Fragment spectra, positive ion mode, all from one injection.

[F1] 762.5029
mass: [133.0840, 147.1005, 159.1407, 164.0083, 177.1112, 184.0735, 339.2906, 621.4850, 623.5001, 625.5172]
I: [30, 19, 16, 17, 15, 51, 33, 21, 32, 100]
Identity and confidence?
Tentative composition C43H73NO8P+. Class: Glycerophospholipids. tR 567 s.
Fragment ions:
  147.1005 = C7H15O3+
  164.0083 = C4H7NO4P+
  621.4850 = C41H65O4+
  623.5001 = C41H67O4+
  625.5172 = C41H69O4+

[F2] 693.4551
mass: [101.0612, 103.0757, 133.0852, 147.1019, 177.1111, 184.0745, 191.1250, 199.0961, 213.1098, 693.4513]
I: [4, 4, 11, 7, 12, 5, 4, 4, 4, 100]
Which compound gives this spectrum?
Small ions: 101.0612 C5H9O2+. tR 528 s.

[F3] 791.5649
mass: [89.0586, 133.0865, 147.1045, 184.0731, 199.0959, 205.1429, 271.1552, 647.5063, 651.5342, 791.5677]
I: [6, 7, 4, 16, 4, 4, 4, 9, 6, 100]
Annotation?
Small ions: 89.0586 C4H9O2+. Often a marker: 89.0586 (polyethylene glycol unit); isomers are possible. tR 605 s.

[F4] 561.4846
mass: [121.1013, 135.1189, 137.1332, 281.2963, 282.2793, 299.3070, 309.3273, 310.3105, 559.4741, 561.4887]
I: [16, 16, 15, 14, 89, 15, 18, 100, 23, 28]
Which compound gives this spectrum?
Small ions: 137.1332 C10H17+, 121.1013 C9H13+. tR 562 s.

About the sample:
Organism: Homo sapiens
Acquired on: maXis
Study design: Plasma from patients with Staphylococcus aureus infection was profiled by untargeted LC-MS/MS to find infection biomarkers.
Material: plasma
Project: S aureus infection biomarkers
Tags: GNPS, Metabolomics, plasma, human
Accession: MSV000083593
